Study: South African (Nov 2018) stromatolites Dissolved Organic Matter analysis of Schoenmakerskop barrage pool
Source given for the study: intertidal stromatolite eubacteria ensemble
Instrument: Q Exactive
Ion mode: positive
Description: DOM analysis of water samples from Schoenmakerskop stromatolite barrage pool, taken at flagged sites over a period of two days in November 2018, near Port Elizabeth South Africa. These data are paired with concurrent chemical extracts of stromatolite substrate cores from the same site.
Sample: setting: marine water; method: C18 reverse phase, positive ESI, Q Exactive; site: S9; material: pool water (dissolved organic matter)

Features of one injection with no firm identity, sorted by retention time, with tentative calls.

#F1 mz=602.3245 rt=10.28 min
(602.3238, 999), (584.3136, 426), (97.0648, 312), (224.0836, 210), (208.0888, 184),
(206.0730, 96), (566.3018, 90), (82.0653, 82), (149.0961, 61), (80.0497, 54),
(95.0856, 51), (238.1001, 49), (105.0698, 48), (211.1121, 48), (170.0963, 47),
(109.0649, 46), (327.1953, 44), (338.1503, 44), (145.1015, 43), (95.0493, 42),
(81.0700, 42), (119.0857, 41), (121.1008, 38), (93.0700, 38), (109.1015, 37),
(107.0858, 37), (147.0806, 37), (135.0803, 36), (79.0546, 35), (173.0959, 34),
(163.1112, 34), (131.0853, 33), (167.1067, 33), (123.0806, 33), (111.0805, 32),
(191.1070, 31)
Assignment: Candidate ion formulas, none certain: C33H49NO7P+ (score 0.88, explains 96%). The first would be C33H48NO7P as [M+H]+. If C33H49NO7P+: fragments: 584.3136 C33H47NO6P+, 566.3018 C33H45NO5P+, 327.1953 C21H27O3+, 211.1121 C15H15O+, 191.1070 C12H15O2+, 173.0959 C12H13O+, 170.0963 C12H12N+, 167.1067 C10H15O2+, 163.1112 C11H15O+, 149.0961 C10H13O+, 147.0806 C10H11O+, 145.1015 C11H13+, 135.0803 C9H11O+, 131.0853 C10H11+, 123.0806 C8H11O+, 121.1008 C9H13+, 119.0857 C9H11+, 111.0805 C7H11O+, 109.1015 C8H13+, 109.0649 C7H9O+, 107.0858 C8H11+, 105.0698 C8H9+, 97.0648 C6H9O+, 95.0856 C7H11+, 95.0493 C6H7O+, 93.0700 C7H9+, 82.0653 C5H8N+, 81.0700 C6H9+, 80.0497 C5H6N+, 79.0546 C6H7+. Mass differences fit H2O to 584.3136, 2 H2O to 566.3018.

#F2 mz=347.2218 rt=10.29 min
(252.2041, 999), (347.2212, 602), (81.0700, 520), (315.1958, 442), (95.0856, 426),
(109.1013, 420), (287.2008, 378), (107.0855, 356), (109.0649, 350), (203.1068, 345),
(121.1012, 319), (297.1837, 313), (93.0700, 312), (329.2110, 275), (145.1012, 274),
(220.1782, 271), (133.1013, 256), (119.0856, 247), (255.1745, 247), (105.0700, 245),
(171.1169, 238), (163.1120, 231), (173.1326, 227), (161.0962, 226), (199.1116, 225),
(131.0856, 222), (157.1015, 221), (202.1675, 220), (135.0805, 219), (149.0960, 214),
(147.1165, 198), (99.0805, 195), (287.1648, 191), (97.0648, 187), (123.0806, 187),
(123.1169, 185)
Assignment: Composition C21H31O4+; not identified further. Confidence 1.00.
Peaks: m/z 81.0700 C6H9+; m/z 93.0700 C7H9+; m/z 95.0856 C7H11+; m/z 97.0648 C6H9O+; m/z 99.0805 C6H11O+; m/z 105.0700 C8H9+; m/z 107.0855 C8H11+; m/z 109.0649 C7H9O+; m/z 109.1013 C8H13+; m/z 119.0856 C9H11+; m/z 121.1012 C9H13+; m/z 123.0806 C8H11O+; m/z 123.1169 C9H15+; m/z 131.0856 C10H11+; m/z 133.1013 C10H13+; m/z 135.0805 C9H11O+; m/z 145.1012 C11H13+; m/z 147.1165 C11H15+; m/z 149.0960 C10H13O+; m/z 157.1015 C12H13+; m/z 161.0962 C11H13O+; m/z 163.1120 C11H15O+; m/z 171.1169 C13H15+; m/z 173.1326 C13H17+; m/z 199.1116 C14H15O+; m/z 203.1068 C13H15O2+; m/z 255.1745 C18H23O+; m/z 287.1648 C18H23O3+; m/z 287.2008 C19H27O2+; m/z 315.1958 C20H27O3+; m/z 329.2110 C21H29O3+; m/z 347.2212 precursor

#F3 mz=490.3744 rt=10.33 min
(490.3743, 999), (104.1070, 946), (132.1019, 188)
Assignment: [M+H]+ of C26H51NO7; probably LDGCC 16:0, CCCCCCCCCCCCCCCC(=O)OCC(O)COC(OCC[N+](C)(C)C)C(=O)[O-] or a near isomer. Confidence 0.82.
Chance of each structure for C26H51NO7 [M+H]+: LDGCC 16:0, CCCCCCCCCCCCCCCC(=O)OCC(O)COC(OCC[N+](C)(C)C)C(=O)[O-] 82%; not listed 18%
Peaks: m/z 104.1070 C5H14NO+; m/z 132.1019 C6H14NO2+; m/z 490.3743 precursor

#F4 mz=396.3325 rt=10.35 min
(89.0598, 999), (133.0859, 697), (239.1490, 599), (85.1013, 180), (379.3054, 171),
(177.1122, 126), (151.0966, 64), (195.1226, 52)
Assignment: Tentatively 2-[2-[2-[2-(2-decoxyethoxy)ethoxy]ethoxy]ethoxy]ethanol, CCCCCCCCCCOCCOCCOCCOCCOCCO or a related isomer (C20H42O6, [M+NH4]+). Class: Organooxygen compounds. Confidence 0.50.
Chance of each structure for C20H42O6 [M+NH4]+: 2-[2-[2-[2-(2-decoxyethoxy)ethoxy]ethoxy]ethoxy]ethanol, CCCCCCCCCCOCCOCCOCCOCCOCCO 50%; CCCCC(C)CCCCOCCOCCOCCOCCOCCO 6%; CCCCCCC(C)CCOCCOCCOCCOCCOCCO 5%; CC(C)CCCCCCCOCCOCCOCCOCCOCCO 4%; CCCCCC(C)CCCOCCOCCOCCOCCOCCO 4%; not listed 31%
Peaks: m/z 85.1013 C6H13+; m/z 89.0598 C4H9O2+; m/z 133.0859 C6H13O3+; m/z 151.0966 C6H15O4+; m/z 177.1122 C8H17O4+; m/z 195.1226 C8H19O5+; m/z 239.1490 C10H23O6+; m/z 379.3054 C20H43O6+

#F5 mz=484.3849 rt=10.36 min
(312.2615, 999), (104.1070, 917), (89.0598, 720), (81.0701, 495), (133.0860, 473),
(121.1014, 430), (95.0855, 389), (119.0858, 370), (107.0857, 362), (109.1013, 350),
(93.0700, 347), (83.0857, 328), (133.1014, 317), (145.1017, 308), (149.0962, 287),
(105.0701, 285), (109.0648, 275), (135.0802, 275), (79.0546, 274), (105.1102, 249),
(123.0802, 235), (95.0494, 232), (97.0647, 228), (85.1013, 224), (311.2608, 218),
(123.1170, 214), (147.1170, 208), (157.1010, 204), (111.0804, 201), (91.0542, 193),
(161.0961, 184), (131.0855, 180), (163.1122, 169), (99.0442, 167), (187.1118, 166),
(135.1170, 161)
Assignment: Composition C24H54NO8+; not identified further. A better scan would help confirm this. Confidence 0.96.
Peaks: m/z 79.0546 C6H7+; m/z 81.0701 C6H9+; m/z 83.0857 C6H11+; m/z 85.1013 C6H13+; m/z 89.0598 C4H9O2+; m/z 91.0542 C7H7+; m/z 93.0700 C7H9+; m/z 95.0494 C6H7O+; m/z 95.0855 C7H11+; m/z 97.0647 C6H9O+; m/z 99.0442 C5H7O2+; m/z 105.0701 C8H9+; m/z 107.0857 C8H11+; m/z 109.0648 C7H9O+; m/z 109.1013 C8H13+; m/z 111.0804 C7H11O+; m/z 119.0858 C9H11+; m/z 121.1014 C9H13+; m/z 123.0802 C8H11O+; m/z 123.1170 C9H15+; m/z 131.0855 C10H11+; m/z 133.0860 C6H13O3+; m/z 133.1014 C10H13+; m/z 135.0802 C9H11O+; m/z 135.1170 C10H15+; m/z 145.1017 C11H13+; m/z 147.1170 C11H15+; m/z 149.0962 C10H13O+; m/z 157.1010 C12H13+; m/z 161.0961 C11H13O+; m/z 163.1122 C11H15O+; m/z 187.1118 C13H15O+

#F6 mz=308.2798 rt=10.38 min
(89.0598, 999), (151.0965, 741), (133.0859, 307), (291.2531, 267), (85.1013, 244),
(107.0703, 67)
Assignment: Tentatively 2-[2-(2-decoxyethoxy)ethoxy]ethanol, CCCCCCCCCCOCCOCCOCCO or a related isomer (C16H34O4, [M+NH4]+). Class: Organooxygen compounds. Confidence 0.56.
Chance of each structure for C16H34O4 [M+NH4]+: 2-[2-(2-decoxyethoxy)ethoxy]ethanol, CCCCCCCCCCOCCOCCOCCO 56%; 2-[2-[2-(8-methylnonoxy)ethoxy]ethoxy]ethanol, CC(C)CCCCCCCOCCOCCOCCO 11%; not listed 33%
Peaks: m/z 85.1013 C6H13+; m/z 107.0703 C4H11O3+; m/z 151.0965 C6H15O4+; m/z 291.2531 C16H35O4+

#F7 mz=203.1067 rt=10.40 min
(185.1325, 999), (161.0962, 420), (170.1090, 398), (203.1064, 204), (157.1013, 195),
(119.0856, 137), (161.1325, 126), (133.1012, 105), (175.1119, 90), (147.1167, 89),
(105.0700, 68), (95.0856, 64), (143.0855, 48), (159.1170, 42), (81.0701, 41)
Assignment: Composition C13H15O2+; not identified further.

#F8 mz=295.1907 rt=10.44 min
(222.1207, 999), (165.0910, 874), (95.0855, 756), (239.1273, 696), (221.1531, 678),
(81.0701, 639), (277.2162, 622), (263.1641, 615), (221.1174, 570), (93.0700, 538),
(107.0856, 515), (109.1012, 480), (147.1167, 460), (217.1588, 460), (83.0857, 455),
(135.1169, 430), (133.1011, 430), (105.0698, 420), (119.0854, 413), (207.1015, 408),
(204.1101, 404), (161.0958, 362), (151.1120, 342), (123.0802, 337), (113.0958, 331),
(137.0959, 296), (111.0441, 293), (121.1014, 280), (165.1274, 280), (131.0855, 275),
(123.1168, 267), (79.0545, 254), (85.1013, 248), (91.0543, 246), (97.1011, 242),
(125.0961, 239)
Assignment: Ion C17H27O4+, likely [M+H]+ of C17H26O4; structure open. Confidence 0.83.
Peaks: m/z 79.0545 C6H7+; m/z 81.0701 C6H9+; m/z 83.0857 C6H11+; m/z 85.1013 C6H13+; m/z 91.0543 C7H7+; m/z 93.0700 C7H9+; m/z 95.0855 C7H11+; m/z 97.1011 C7H13+; m/z 105.0698 C8H9+; m/z 107.0856 C8H11+; m/z 109.1012 C8H13+; m/z 111.0441 C6H7O2+; m/z 113.0958 C7H13O+; m/z 119.0854 C9H11+; m/z 121.1014 C9H13+; m/z 123.0802 C8H11O+; m/z 123.1168 C9H15+; m/z 125.0961 C8H13O+; m/z 131.0855 C10H11+; m/z 133.1011 C10H13+; m/z 135.1169 C10H15+; m/z 137.0959 C9H13O+; m/z 147.1167 C11H15+; m/z 151.1120 C10H15O+; m/z 161.0958 C11H13O+; m/z 165.0910 C10H13O2+; m/z 165.1274 C11H17O+; m/z 207.1015 C12H15O3+; m/z 217.1588 C15H21O+; m/z 221.1174 C13H17O3+; m/z 221.1531 C14H21O2+; m/z 239.1273 C13H19O4+; m/z 263.1641 C16H23O3+

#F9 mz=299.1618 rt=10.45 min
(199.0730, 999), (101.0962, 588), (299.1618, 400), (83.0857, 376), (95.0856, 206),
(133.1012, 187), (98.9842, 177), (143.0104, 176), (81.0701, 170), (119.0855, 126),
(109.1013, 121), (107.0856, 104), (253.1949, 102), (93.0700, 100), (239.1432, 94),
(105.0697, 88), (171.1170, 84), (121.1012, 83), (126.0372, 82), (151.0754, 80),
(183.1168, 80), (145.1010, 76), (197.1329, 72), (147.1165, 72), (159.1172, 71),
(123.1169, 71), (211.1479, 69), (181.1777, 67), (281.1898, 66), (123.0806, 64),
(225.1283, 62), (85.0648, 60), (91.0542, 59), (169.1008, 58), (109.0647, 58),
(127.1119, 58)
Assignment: [M+H]+ of C12H27O6P; probably Bis(2-butoxyethyl) hydrogen phosphate, CCCCOCCOP(=O)(O)OCCOCCCC or a near isomer. Class: Organic phosphoric acids and derivatives. Confidence 0.82.
Chance of each structure for C12H27O6P [M+H]+: Bis(2-butoxyethyl) hydrogen phosphate, CCCCOCCOP(=O)(O)OCCOCCCC 30%; not listed 70%
Peaks: m/z 81.0701 C6H9+; m/z 83.0857 C6H11+; m/z 85.0648 C5H9O+; m/z 91.0542 C7H7+; m/z 93.0700 C7H9+; m/z 95.0856 C7H11+; m/z 98.9842 H4O4P+; m/z 101.0962 C6H13O+; m/z 105.0697 C8H9+; m/z 107.0856 C8H11+; m/z 109.0647 C7H9O+; m/z 109.1013 C8H13+; m/z 119.0855 C9H11+; m/z 121.1012 C9H13+; m/z 123.0806 C8H11O+; m/z 123.1169 C9H15+; m/z 127.1119 C8H15O+; m/z 133.1012 C10H13+; m/z 143.0104 C2H8O5P+; m/z 145.1010 C11H13+; m/z 147.1165 C11H15+; m/z 151.0754 C9H11O2+; m/z 159.1172 C12H15+; m/z 199.0730 C6H16O5P+; m/z 299.1618 precursor

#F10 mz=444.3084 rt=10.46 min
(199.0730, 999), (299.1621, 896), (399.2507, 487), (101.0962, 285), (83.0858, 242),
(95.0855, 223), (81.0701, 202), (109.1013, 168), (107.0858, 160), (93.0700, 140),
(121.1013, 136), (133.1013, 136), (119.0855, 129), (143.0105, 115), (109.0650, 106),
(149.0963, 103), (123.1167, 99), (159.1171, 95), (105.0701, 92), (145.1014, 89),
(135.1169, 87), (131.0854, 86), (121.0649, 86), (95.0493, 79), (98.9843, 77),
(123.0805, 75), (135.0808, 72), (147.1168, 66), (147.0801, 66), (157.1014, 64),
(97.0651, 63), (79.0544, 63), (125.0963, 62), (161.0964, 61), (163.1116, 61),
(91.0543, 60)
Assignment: Ion C20H47NO7P+, likely [M+NH4]+ of C20H43O7P; structure open. A better scan would help confirm this. Confidence 0.79.
Peaks: m/z 79.0544 C6H7+; m/z 81.0701 C6H9+; m/z 83.0858 C6H11+; m/z 91.0543 C7H7+; m/z 93.0700 C7H9+; m/z 95.0493 C6H7O+; m/z 95.0855 C7H11+; m/z 97.0651 C6H9O+; m/z 98.9843 H4O4P+; m/z 101.0962 C6H13O+; m/z 105.0701 C8H9+; m/z 107.0858 C8H11+; m/z 109.0650 C7H9O+; m/z 109.1013 C8H13+; m/z 119.0855 C9H11+; m/z 121.0649 C8H9O+; m/z 121.1013 C9H13+; m/z 123.0805 C8H11O+; m/z 123.1167 C9H15+; m/z 125.0963 C8H13O+; m/z 131.0854 C10H11+; m/z 133.1013 C10H13+; m/z 135.0808 C9H11O+; m/z 135.1169 C10H15+; m/z 143.0105 C2H8O5P+; m/z 145.1014 C11H13+; m/z 147.0801 C10H11O+; m/z 147.1168 C11H15+; m/z 149.0963 C10H13O+; m/z 157.1014 C12H13+; m/z 159.1171 C12H15+; m/z 161.0964 C11H13O+; m/z 163.1116 C11H15O+; m/z 199.0730 C6H16O5P+; m/z 299.1621 C12H28O6P+; m/z 399.2507 C18H40O7P+

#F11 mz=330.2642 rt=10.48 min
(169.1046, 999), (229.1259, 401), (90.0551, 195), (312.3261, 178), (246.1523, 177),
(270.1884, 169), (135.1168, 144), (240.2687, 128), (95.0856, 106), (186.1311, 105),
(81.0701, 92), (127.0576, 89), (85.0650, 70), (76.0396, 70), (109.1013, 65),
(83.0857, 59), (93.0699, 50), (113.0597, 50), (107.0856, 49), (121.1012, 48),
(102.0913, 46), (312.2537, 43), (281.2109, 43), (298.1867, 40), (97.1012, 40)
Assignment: Best ion formula, uncertain: C18H36NO4+. Much of the strong signal is not assigned to this ion.

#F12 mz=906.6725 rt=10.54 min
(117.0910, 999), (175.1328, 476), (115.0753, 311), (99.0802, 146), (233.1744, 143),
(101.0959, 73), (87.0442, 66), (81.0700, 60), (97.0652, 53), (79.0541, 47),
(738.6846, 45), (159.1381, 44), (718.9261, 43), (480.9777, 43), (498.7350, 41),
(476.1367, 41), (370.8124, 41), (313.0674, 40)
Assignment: Likely CC(O)COC(C)COC(C)COC(C)COC(C)COC(C)COC(C)COC(C)COC(C)COC(C)COC(C)COC(C)COC(C)COC(C)COC(C)CO (C45H92O16, [M+NH4]+). Confidence 0.76.
Chance of each structure for C45H92O16 [M+NH4]+: CC(O)COC(C)COC(C)COC(C)COC(C)COC(C)COC(C)COC(C)COC(C)COC(C)COC(C)COC(C)COC(C)COC(C)COC(C)CO 76%; not listed 24%
Peaks: m/z 79.0541 C6H7+; m/z 81.0700 C6H9+; m/z 87.0442 C4H7O2+; m/z 97.0652 C6H9O+; m/z 99.0802 C6H11O+; m/z 101.0959 C6H13O+; m/z 115.0753 C6H11O2+; m/z 117.0910 C6H13O2+; m/z 159.1381 C9H19O2+; m/z 175.1328 C9H19O3+; m/z 233.1744 C12H25O4+

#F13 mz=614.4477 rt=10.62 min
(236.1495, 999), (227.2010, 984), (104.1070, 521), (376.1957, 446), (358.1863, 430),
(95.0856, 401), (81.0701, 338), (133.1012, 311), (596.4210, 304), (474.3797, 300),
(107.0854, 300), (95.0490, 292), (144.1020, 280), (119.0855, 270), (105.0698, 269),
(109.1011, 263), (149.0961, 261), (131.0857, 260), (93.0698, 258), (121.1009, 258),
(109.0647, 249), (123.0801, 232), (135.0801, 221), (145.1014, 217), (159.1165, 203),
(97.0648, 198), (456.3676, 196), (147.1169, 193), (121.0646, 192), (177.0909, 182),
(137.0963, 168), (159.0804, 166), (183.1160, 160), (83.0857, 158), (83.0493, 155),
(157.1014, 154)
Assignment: Composition C30H64NO11+; not identified further. A better scan would help confirm this. Confidence 0.95.
Peaks: m/z 81.0701 C6H9+; m/z 83.0493 C5H7O+; m/z 83.0857 C6H11+; m/z 93.0698 C7H9+; m/z 95.0490 C6H7O+; m/z 95.0856 C7H11+; m/z 97.0648 C6H9O+; m/z 105.0698 C8H9+; m/z 107.0854 C8H11+; m/z 109.0647 C7H9O+; m/z 109.1011 C8H13+; m/z 119.0855 C9H11+; m/z 121.0646 C8H9O+; m/z 121.1009 C9H13+; m/z 123.0801 C8H11O+; m/z 131.0857 C10H11+; m/z 133.1012 C10H13+; m/z 135.0801 C9H11O+; m/z 137.0963 C9H13O+; m/z 145.1014 C11H13+; m/z 147.1169 C11H15+; m/z 149.0961 C10H13O+; m/z 157.1014 C12H13+; m/z 159.0804 C11H11O+; m/z 159.1165 C12H15+; m/z 177.0909 C11H13O2+; m/z 183.1160 C14H15+; m/z 227.2010 C14H27O2+; m/z 236.1495 C10H22NO5+

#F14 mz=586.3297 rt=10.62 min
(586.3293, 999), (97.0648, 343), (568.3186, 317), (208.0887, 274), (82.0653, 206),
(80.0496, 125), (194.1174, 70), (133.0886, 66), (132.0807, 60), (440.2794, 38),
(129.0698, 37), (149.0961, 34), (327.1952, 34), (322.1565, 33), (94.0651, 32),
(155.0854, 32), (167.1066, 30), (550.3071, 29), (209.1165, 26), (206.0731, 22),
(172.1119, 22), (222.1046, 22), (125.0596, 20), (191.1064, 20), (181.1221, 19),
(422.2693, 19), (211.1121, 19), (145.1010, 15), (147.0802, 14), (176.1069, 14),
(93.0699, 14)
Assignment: Candidate ion formulas, none certain: C33H49NO6P+ (score 0.86, explains 97%). If C33H49NO6P+: fragment formulas: 568.3186 C33H47NO5P+, 550.3071 C33H45NO4P+, 422.2693 C27H36NO3+, 327.1952 C21H27O3+, 322.1565 C17H25NO3P+, 211.1121 C15H15O+, 209.1165 C12H17O3+, 194.1174 C11H16NO2+, 191.1064 C12H15O2+, 181.1221 C11H17O2+, 176.1069 C11H14NO+, 172.1119 C12H14N+, 167.1066 C10H15O2+, 155.0854 C12H11+, 149.0961 C10H13O+, 147.0802 C10H11O+, 145.1010 C11H13+, 132.0807 C9H10N+, 129.0698 C10H9+, 125.0596 C7H9O2+, 97.0648 C6H9O+, 94.0651 C6H8N+, 93.0699 C7H9+, 82.0653 C5H8N+, 80.0496 C5H6N+. Mass differences fit H2O to 568.3186.

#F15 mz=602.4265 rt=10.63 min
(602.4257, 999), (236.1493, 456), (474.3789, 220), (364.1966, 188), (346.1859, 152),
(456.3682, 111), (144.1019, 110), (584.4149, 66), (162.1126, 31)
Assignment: Best ion formula, uncertain: C32H60NO9+.
Peaks: m/z 144.1019 C7H14NO2+; m/z 162.1126 C7H16NO3+; m/z 236.1493 C10H22NO5+; m/z 346.1859 C16H28NO7+; m/z 364.1966 C16H30NO8+; m/z 456.3682 C26H50NO5+; m/z 474.3789 C26H52NO6+; m/z 584.4149 C32H58NO8+; m/z 602.4257 precursor

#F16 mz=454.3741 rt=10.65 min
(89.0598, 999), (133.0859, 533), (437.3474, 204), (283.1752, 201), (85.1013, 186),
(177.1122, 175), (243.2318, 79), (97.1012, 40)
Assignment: Tentatively CCCCCCCCCCCOCCOCCOCCOCCOCCOCCO or a related isomer (C23H48O7, [M+NH4]+). Confidence 0.66.
Chance of each structure for C23H48O7 [M+NH4]+: CCCCCCCCCCCOCCOCCOCCOCCOCCOCCO 66%; not listed 34%
Peaks: m/z 85.1013 C6H13+; m/z 89.0598 C4H9O2+; m/z 97.1012 C7H13+; m/z 133.0859 C6H13O3+; m/z 177.1122 C8H17O4+; m/z 243.2318 C15H31O2+; m/z 283.1752 C12H27O7+; m/z 437.3474 C23H49O7+
